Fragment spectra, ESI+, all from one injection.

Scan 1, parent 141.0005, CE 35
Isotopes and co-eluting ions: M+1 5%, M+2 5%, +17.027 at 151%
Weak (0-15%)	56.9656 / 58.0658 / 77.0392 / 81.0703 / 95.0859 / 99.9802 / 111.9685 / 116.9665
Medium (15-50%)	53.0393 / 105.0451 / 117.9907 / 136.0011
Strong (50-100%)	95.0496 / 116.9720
The ion is C6H5O2S+. Possibly formed in the source. Some main peaks are unassigned, so the spectrum may be mixed. Elutes at 306 s.

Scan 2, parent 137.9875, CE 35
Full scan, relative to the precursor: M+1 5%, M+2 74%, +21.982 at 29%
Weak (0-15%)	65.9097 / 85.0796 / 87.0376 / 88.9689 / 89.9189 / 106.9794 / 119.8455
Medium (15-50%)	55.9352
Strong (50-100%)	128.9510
Likely inorganic or metal-containing ion. Elutes at 298 s.

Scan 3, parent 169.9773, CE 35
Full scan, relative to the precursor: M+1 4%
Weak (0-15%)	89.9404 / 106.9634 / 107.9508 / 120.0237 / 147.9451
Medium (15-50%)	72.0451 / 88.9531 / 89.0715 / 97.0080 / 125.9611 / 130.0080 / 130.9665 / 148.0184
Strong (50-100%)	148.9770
Likely inorganic or metal-containing ion. Elutes at 312 s.

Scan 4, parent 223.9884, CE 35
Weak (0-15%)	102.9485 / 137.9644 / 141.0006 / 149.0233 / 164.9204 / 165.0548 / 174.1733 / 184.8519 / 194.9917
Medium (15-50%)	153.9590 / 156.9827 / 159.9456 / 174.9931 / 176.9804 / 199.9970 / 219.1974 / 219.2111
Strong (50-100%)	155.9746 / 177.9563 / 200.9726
Likely inorganic or metal-containing ion. Elutes at 299 s.

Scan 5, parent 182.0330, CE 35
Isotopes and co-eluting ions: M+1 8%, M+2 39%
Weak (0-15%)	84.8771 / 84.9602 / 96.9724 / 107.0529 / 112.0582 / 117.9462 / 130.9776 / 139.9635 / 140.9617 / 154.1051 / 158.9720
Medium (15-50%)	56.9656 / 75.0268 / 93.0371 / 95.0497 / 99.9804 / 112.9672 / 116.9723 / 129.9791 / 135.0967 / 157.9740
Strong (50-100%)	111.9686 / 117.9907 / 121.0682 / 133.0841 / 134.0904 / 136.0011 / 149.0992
No confident formula. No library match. Elutes at 309 s.

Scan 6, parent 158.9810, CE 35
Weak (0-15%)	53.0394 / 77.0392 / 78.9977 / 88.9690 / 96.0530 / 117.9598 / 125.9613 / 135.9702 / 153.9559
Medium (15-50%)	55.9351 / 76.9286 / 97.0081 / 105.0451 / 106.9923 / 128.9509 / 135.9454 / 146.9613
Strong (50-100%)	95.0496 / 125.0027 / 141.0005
No confident formula. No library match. The spectrum may be mixed. Elutes at 302 s.

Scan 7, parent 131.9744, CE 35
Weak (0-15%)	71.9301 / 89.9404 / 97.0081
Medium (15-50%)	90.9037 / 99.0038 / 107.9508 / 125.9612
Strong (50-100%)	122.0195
Likely inorganic or metal-containing ion. The spectrum may be mixed. Elutes at 303 s.

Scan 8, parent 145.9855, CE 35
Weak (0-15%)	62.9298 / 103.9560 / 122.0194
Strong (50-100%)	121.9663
Likely inorganic or metal-containing ion. Elutes at 299 s.

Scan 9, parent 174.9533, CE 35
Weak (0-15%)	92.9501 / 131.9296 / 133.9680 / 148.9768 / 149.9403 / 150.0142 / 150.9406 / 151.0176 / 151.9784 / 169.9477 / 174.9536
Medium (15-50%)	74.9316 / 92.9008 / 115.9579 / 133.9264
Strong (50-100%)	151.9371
Likely inorganic or metal-containing ion. The spectrum may be mixed. Elutes at 310 s.

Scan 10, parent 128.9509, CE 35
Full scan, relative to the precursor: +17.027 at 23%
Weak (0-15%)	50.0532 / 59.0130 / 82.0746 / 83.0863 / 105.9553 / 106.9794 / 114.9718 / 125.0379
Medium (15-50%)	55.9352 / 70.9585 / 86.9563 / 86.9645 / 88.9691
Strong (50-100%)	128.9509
Likely inorganic or metal-containing ion. Elutes at 304 s.

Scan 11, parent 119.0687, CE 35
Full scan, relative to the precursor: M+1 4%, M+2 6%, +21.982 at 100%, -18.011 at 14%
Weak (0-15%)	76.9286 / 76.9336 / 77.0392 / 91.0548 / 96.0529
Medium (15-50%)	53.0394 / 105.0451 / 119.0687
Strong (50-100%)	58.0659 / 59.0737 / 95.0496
Tentative composition C8H8N+. What was isolated is the M+1 isotope of that ion. Elutes at 310 s.

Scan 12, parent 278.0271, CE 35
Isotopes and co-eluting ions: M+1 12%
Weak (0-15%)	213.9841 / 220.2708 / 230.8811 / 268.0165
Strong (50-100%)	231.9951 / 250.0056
Likely metal adduct ion. Elutes at 311 s.

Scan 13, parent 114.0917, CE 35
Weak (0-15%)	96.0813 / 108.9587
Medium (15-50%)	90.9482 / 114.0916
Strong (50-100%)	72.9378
Tentative composition C6H12NO+. Some main peaks are unassigned, so the spectrum may be mixed. The spectrum may be mixed. Elutes at 308 s.

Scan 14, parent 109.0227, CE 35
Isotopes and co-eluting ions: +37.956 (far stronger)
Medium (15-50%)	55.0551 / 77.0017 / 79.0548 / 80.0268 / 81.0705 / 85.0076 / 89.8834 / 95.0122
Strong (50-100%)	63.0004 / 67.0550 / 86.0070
No confident formula. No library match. Elutes at 301 s.

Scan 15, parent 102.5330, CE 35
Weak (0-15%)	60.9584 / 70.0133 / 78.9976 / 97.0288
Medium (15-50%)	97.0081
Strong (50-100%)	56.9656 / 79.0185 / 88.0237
No confident formula. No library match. The spectrum may be mixed. Elutes at 312 s.

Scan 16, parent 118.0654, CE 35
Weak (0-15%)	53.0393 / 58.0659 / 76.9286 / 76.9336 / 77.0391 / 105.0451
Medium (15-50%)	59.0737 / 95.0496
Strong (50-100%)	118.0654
The ion is C8H8N+. The spectrum may be mixed. Elutes at 312 s.

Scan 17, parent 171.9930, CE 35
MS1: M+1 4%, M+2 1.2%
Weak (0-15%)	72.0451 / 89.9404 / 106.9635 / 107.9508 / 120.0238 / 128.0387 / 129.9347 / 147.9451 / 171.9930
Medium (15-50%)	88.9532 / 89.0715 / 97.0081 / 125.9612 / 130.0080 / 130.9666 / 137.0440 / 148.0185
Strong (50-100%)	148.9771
Reads as iron adduct ion (FeC4H8N2O2+). Elutes at 301 s.

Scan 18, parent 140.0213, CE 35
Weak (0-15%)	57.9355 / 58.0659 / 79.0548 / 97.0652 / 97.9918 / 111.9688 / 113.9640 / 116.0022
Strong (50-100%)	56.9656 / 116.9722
Likely inorganic or metal-containing ion. The spectrum may be mixed. Elutes at 308 s.

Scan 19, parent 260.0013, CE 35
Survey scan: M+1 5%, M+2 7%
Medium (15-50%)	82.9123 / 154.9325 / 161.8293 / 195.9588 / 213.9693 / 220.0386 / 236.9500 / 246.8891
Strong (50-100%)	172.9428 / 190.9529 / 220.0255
Likely inorganic or metal-containing ion. Elutes at 312 s.

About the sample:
MS platform: Thermo Q Exactive HF hybrid Orbitrap
Run type: pooled QC
Sample: material: Phytoplankton
Data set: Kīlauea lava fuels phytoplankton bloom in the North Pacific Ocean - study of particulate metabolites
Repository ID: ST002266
